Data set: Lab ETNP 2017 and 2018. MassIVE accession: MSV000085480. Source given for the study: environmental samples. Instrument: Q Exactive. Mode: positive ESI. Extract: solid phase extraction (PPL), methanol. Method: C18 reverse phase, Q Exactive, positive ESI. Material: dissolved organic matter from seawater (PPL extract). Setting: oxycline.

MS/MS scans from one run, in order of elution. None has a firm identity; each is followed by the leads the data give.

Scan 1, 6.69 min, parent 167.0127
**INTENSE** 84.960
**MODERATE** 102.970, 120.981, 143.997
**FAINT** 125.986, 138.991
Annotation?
Likely inorganic or metal-containing ion. Estimated probability 0.80.

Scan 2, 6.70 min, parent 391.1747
**INTENSE** 149.023 [C8H5O3+]
**MODERATE** 283.169 [C19H23O2+], 391.173 [C21H27O7+ precursor]
**FAINT** 107.086 [C8H11+], 167.034 [C8H7O4+], 327.160, 345.169 [C20H25O5+], 355.191, 373.158, 373.201
What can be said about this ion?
Ion C21H27O7+, likely [M+H]+ of C21H26O7; structure open. Estimated probability 0.80.

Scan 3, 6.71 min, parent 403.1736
**INTENSE** 403.174 [C22H27O7+ precursor]
**MODERATE** 385.159, 385.201
**FAINT** 121.065 [C8H9O+], 147.080 [C10H11O+], 261.161, 339.159 [C21H23O4+], 339.196, 357.170 [C21H25O5+], 367.190
Which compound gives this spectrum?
Ion formula probably C22H27O7+. A better scan would help confirm this. Estimated probability 0.81.

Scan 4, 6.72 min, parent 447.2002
**INTENSE** 447.199 [C24H31O8+ precursor]
**MODERATE** 117.070 [C9H9+], 411.179 [C24H27O6+], 429.186, 429.233
**FAINT** 83.049 [C5H7O+], 121.101 [C9H13+], 145.101 [C11H13+], 157.101 [C12H13+], 161.096 [C11H13O+]
Best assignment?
Ion formula probably C24H31O8+. Estimated probability 0.74.

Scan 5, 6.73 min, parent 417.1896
**INTENSE** 417.189 [C23H29O7+ precursor]
**MODERATE** 353.175 [C22H25O4+], 399.175
**FAINT** 83.049 [C5H7O+], 93.070 [C7H9+], 119.086 [C9H11+], 355.190 [C22H27O4+], 371.185 [C22H27O5+], 381.210, 399.221
Which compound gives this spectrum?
Ion formula probably C23H29O7+. Estimated probability 0.56.

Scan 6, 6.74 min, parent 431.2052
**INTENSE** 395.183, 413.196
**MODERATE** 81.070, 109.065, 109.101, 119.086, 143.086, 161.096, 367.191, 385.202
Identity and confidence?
Neutral losses: 2 H2O to 395.183. Fragments with one fitting formula: 143.086 C11H11+, 119.086 C9H11+, 109.101 C8H13+, 109.065 C7H9O+, 81.070 C6H9+. Formula: undetermined. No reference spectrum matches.

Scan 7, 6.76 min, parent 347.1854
**INTENSE** 255.113, 297.124, 329.175 [C20H25O4+], 347.186 [C20H27O5+ precursor]
**MODERATE** 240.090, 283.169 [C19H23O2+], 287.137, 301.180 [C19H25O3+], 311.164 [C20H23O3+], 329.140
Annotation?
Ion formula C20H27O5+; adduct and structure open. Estimated probability 1.00.

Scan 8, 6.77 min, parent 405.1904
**INTENSE** 405.190 [C22H29O7+ precursor]
**MODERATE** 295.169 [C20H23O2+], 323.164 [C21H23O3+], 341.175 [C21H25O4+], 359.187 [C21H27O5+], 369.167, 387.179 [C22H27O6+]
**FAINT** 107.086 [C8H11+], 173.097 [C12H13O+], 225.128 [C16H17O+]
Best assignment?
Ion C22H29O7+, likely [M+H]+ of C22H28O7; structure open. Estimated probability 0.88.

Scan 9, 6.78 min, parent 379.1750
**INTENSE** 361.162, 379.173 [C20H27O7+ precursor]
**MODERATE** 107.085 [C8H11+], 145.101 [C11H13+], 255.138 [C17H19O2+], 297.149 [C19H21O3+], 301.144 [C18H21O4+], 315.159 [C19H23O4+], 343.154 [C20H23O5+], 361.205
Best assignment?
Ion C20H27O7+, likely [M+H]+ of C20H26O7; structure open. Estimated probability 0.94.

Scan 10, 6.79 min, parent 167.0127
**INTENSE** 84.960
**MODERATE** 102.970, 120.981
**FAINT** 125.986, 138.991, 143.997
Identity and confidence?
Likely inorganic or metal-containing ion. Estimated probability 0.80.

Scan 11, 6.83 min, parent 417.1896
**INTENSE** 417.190 [C23H29O7+ precursor]
**MODERATE** 381.166, 399.175, 399.218
**FAINT** 95.086 [C7H11+], 105.070 [C8H9+], 135.080 [C9H11O+], 353.175 [C22H25O4+], 355.189, 371.181
Best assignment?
Ion C23H29O7+, likely [M+H]+ of C23H28O7; structure open. A better scan would help confirm this. Estimated probability 0.76.

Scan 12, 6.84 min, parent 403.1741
**INTENSE** 403.173 [C22H27O7+ precursor]
**MODERATE** 367.192, 385.159, 385.206
**FAINT** 105.070 [C8H9+], 145.101 [C11H13+], 339.162, 339.196, 341.173, 357.169 [C21H25O5+]
What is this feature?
Ion formula C22H27O7+; adduct and structure open. A better scan would help confirm this. Estimated probability 0.94.

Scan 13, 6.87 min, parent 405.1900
**INTENSE** 405.190 [C22H29O7+ precursor]
**MODERATE** 107.086 [C8H11+], 341.176 [C21H25O4+], 359.185 [C21H27O5+], 369.168, 369.209, 387.181 [C22H27O6+]
**FAINT** 133.101 [C10H13+], 281.153 [C19H21O2+], 323.164 [C21H23O3+]
What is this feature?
Ion C22H29O7+, likely [M+H]+ of C22H28O7; structure open. Estimated probability 0.86.

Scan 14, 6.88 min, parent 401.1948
**INTENSE** 401.196 [C23H29O6+ precursor]
**MODERATE** 105.070 [C8H9+], 107.086 [C8H11+], 145.102 [C11H13+], 157.101 [C12H13+], 159.117 [C12H15+], 171.117 [C13H15+], 337.181 [C22H25O3+], 365.213, 383.184 [C23H27O5+]
Annotation?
Ion formula probably C23H29O6+. A better scan would help confirm this. Estimated probability 0.83.

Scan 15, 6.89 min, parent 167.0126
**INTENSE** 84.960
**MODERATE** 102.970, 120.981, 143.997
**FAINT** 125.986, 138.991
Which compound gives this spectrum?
Likely inorganic or metal-containing ion. Estimated probability 0.80.

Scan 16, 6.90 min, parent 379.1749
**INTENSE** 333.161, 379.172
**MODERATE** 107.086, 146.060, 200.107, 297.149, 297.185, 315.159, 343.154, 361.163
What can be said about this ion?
Neutral losses: 2 H2O to 343.154, CH2O2 + H2O to 315.159. Fragments with one fitting formula: 107.086 C8H11+. Formula: undetermined. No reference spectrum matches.

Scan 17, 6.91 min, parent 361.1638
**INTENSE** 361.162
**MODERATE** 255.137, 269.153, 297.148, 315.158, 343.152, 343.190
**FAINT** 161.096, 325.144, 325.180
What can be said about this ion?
Neutral losses: 2 H2O to 325.144, CH2O2 to 315.158, CH2O2 + H2O to 297.148. Formula: undetermined. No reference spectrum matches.

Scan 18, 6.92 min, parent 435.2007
**INTENSE** 435.201 [C23H31O8+ precursor]
**MODERATE** 95.085 [C7H11+], 97.065 [C6H9O+], 119.086 [C9H11+], 121.101 [C9H13+], 123.081 [C8H11O+], 145.101 [C11H13+], 371.183, 399.172, 417.187
Best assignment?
Ion formula probably C23H31O8+. Estimated probability 0.57.

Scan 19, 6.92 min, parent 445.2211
**INTENSE** 105.070 [C8H9+], 107.086 [C8H11+], 109.065 [C7H9O+], 119.086 [C9H11+], 133.101 [C10H13+], 159.117 [C12H15+], 199.112 [C14H15O+], 409.200 [C25H29O5+], 427.174, 427.222
What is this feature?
Ion formula probably C25H33O7+. Estimated probability 0.81.

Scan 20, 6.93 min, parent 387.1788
**INTENSE** 387.179 [C22H27O6+ precursor]
**MODERATE** 369.168
**FAINT** 107.085 [C8H11+], 157.102 [C12H13+], 173.096 [C12H13O+], 247.145, 323.165 [C21H23O3+], 341.173 [C21H25O4+], 351.159 [C22H23O4+], 369.207
Which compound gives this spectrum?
Ion formula probably C22H27O6+. A better scan would help confirm this. Estimated probability 0.86.

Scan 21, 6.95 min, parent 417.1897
**INTENSE** 417.191 [C23H29O7+ precursor]
**MODERATE** 399.177
**FAINT** 107.086 [C8H11+], 133.101 [C10H13+], 159.118 [C12H15+], 353.176 [C22H25O4+], 371.182, 381.164, 381.208, 399.230
Annotation?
Ion formula C23H29O7+; adduct and structure open. Estimated probability 1.00.

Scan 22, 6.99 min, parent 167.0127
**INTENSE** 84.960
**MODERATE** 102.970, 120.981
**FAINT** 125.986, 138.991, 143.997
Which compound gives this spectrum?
Likely inorganic or metal-containing ion. Estimated probability 0.80.

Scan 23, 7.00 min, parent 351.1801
**INTENSE** 123.080 [C8H11O+], 269.154 [C18H21O2+], 287.164 [C18H23O3+], 305.173, 315.159 [C19H23O4+], 333.170 [C19H25O5+], 351.180 [C19H27O6+ precursor]
**MODERATE** 107.086 [C8H11+], 121.101 [C9H13+], 245.154 [C16H21O2+]
Which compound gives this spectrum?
Ion C19H27O6+, likely [M+H]+ of C19H26O6; structure open. Estimated probability 0.88.

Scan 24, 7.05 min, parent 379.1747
**INTENSE** 361.162, 379.173 [C20H27O7+ precursor]
**MODERATE** 171.116 [C13H15+], 269.154 [C18H21O2+], 315.159 [C19H23O4+], 333.170 [C19H25O5+], 343.152, 343.189, 361.199, 362.165
Identity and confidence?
Ion C20H27O7+, likely [M+H]+ of C20H26O7; structure open. Estimated probability 0.92.
Structure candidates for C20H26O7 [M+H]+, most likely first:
  Chaparrinone, CC1=CC(=O)C(O)C2(C)C1CC1OC(=O)CC3C(C)C(O)C4(O)OCC13C42 15%
  CC1COC2C1C13OC4OC(=O)CC45C(C(C)(C)C)CC(OC1=O)C35C2O 6%
  CC1CC(C)(O)C(=O)C2CC3C(O)C4(C)OC25C(C(=O)OC35CC4C)C1=O 3%
  other 76%

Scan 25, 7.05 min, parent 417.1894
**INTENSE** 417.189 [C23H29O7+ precursor]
**MODERATE** 353.175 [C22H25O4+], 381.166, 399.176
**FAINT** 119.085 [C9H11+], 133.101 [C10H13+], 145.101 [C11H13+], 355.189, 371.185 [C22H27O5+], 399.219
Annotation?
Ion formula C23H29O7+; adduct and structure open. A better scan would help confirm this. Estimated probability 0.94.

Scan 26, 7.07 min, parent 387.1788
**INTENSE** 387.179 [C22H27O6+ precursor]
**MODERATE** 369.169 [C22H25O5+]
**FAINT** 119.086 [C9H11+], 171.116 [C13H15+], 281.155, 323.167, 323.200, 341.175 [C21H25O4+], 351.159 [C22H23O4+], 369.207
Identity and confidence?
Ion formula C22H27O6+; adduct and structure open. A better scan would help confirm this. Estimated probability 0.93.

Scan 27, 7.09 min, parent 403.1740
**INTENSE** 403.173 [C22H27O7+ precursor]
**MODERATE** 200.070, 367.229, 385.158, 385.206
**FAINT** 109.065 [C7H9O+], 157.101 [C12H13+], 339.195, 357.169 [C21H25O5+], 357.206
What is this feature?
Ion formula probably C22H27O7+. Estimated probability 0.58.

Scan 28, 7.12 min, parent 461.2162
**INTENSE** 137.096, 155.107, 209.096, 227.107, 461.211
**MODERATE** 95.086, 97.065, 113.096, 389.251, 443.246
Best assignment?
Ranked ion formulas (unconfirmed): C25H33O8+ (86% of fragment height). Top candidate: [M+H]+ of C25H32O8. Assuming C25H33O8+: main product ions: 227.107 C15H15O2+, 209.096 C15H13O+, 155.107 C9H15O2+, 137.096 C9H13O+, 113.096 C7H13O+, 97.065 C6H9O+, 95.086 C7H11+. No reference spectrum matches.

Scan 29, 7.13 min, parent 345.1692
**INTENSE** 345.168 [C20H25O5+ precursor]
**MODERATE** 202.122, 281.154 [C19H21O2+], 299.165 [C19H23O3+], 327.159 [C20H23O4+]
**FAINT** 145.101 [C11H13+], 157.101 [C12H13+], 239.143 [C17H19O+], 271.169 [C18H23O2+], 309.149 [C20H21O3+]
Identity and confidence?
Ion formula C20H25O5+; adduct and structure open. Estimated probability 1.00.

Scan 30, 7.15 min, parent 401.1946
**INTENSE** 401.196 [C23H29O6+ precursor]
**MODERATE** 95.085 [C7H11+], 107.085 [C8H11+], 119.086 [C9H11+], 355.191 [C22H27O4+], 365.173, 383.185 [C23H27O5+]
**FAINT** 93.070 [C7H9+], 145.101 [C11H13+], 161.096 [C11H13O+]
Best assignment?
Ion C23H29O6+, likely [M+H]+ of C23H28O6; structure open. A better scan would help confirm this. Estimated probability 0.73.
Structure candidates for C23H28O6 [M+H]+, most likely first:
  CC12CCC(=O)C=C1CC(C(=O)O)C1C3CCC4(CCC(=O)O4)C3(C)CC3OC312 26%
  CC12CC3OC34C(C3CC5(CC(=O)CCC54C)OC3=O)C1CCC21CCC(=O)O1 5%
  CC12CCC(=O)C=C1CC(C(=O)O)C1C2C(=O)CC2(C)C1CCC21CCC(=O)O1 4%
  CC12CCC(=O)C=C1C(O)C1C(=O)OC23CCC2(C)C(CCC24CCC(=O)O4)C13 3%
  other 62%

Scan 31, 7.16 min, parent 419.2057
**INTENSE** 419.206 [C23H31O7+ precursor]
**MODERATE** 95.086 [C7H11+], 119.086 [C9H11+], 145.101 [C11H13+], 197.132 [C15H17+], 337.180 [C22H25O3+], 341.174 [C21H25O4+], 355.191 [C22H27O4+], 383.183, 401.196 [C23H29O6+]
What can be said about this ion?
Ion C23H31O7+, likely [M+H]+ of C23H30O7; structure open. Estimated probability 0.72.

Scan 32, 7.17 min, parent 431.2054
**INTENSE** 431.207 [C24H31O7+ precursor]
**MODERATE** 367.189, 395.179, 403.230, 413.193
**FAINT** 95.086 [C7H11+], 107.086 [C8H11+], 121.101 [C9H13+], 159.117 [C12H15+], 395.231
What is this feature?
Ion formula probably C24H31O7+. Estimated probability 0.79.

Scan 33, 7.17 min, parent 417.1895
**INTENSE** 417.189 [C23H29O7+ precursor]
**MODERATE** 399.175
**FAINT** 107.085 [C8H11+], 119.085 [C9H11+], 133.101 [C10H13+], 353.180, 353.210, 371.184 [C22H27O5+], 381.164, 381.210
Best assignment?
Ion formula probably C23H29O7+. A better scan would help confirm this. Estimated probability 0.87.

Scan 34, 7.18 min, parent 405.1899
**INTENSE** 405.189 [C22H29O7+ precursor]
**MODERATE** 119.086 [C9H11+], 341.175 [C21H25O4+], 359.186 [C21H27O5+], 369.166, 369.210, 387.180 [C22H27O6+], 387.226
**FAINT** 107.085 [C8H11+], 109.065 [C7H9O+]
Annotation?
Ion C22H29O7+, likely [M+H]+ of C22H28O7; structure open. Estimated probability 0.89.
